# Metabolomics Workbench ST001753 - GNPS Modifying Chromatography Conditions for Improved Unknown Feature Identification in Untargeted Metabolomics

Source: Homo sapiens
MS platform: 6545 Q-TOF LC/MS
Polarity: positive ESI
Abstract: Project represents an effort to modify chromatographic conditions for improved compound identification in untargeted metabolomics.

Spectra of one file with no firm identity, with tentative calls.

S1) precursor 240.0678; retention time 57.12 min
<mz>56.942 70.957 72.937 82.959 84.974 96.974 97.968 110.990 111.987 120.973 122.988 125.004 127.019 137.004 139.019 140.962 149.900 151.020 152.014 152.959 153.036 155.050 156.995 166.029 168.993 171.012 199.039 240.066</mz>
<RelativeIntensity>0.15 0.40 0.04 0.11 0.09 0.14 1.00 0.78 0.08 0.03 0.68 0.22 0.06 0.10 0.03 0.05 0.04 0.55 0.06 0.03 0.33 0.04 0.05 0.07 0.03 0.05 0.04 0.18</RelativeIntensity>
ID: Probably not a sample metabolite as such: iron adduct ion, FeC10H18NO2+.

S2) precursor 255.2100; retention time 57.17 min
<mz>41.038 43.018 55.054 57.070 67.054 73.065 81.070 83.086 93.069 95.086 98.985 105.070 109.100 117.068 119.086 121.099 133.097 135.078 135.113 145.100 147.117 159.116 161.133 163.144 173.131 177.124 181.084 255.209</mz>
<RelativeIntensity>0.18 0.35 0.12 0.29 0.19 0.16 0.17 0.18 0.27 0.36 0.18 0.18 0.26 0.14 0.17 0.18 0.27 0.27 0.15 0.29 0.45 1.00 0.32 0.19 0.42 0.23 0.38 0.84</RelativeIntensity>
<assignment>"C3H5+" "" "C4H7+" "C4H9+" "C5H7+" "" "C6H9+" "" "" "C7H11+" "" "C8H9+" "" "" "C9H11+" "" "" "" "" "C11H13+" "C11H15+" "C12H15+ (loss of C7H12)" "" "" "C13H17+ (loss of C6H10)" "" "" "precursor"</assignment>
ID: Ion formula probably C19H27+.

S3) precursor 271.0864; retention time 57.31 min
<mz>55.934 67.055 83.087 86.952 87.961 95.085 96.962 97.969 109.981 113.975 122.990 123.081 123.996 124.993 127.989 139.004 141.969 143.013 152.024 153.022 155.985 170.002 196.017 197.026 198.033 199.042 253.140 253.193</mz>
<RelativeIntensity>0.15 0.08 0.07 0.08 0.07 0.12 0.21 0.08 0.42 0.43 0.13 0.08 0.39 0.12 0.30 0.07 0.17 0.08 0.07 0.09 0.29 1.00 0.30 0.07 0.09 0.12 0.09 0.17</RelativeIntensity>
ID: Small ions: 123.081 C8H11O+. Formula candidates: C10H15N4O3S+ (68% of fragment height).
